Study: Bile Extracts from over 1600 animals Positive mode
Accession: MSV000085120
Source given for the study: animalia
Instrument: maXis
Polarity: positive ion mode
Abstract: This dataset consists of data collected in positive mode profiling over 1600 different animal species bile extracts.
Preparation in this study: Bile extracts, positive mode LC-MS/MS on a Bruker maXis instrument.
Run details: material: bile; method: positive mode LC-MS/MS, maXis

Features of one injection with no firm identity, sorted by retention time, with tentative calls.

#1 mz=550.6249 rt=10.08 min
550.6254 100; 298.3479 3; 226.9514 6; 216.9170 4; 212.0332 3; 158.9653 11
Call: Reads as inorganic or metal-containing ion.

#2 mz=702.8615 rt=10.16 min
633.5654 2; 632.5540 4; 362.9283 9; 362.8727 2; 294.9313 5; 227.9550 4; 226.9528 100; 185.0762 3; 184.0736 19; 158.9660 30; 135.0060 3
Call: Probably not a sample metabolite as such: salt cluster ion, C7H14O21P2Na9+. This scan alone may not settle the call.

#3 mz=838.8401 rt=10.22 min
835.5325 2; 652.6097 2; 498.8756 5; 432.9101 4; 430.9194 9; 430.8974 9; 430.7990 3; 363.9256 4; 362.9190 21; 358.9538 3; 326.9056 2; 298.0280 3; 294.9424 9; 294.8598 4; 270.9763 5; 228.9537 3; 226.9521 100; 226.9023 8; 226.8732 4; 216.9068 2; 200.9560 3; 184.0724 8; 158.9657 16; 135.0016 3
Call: Probably not a sample metabolite as such: salt cluster ion, C12H8O20F6Na11+. This scan alone may not settle the call.
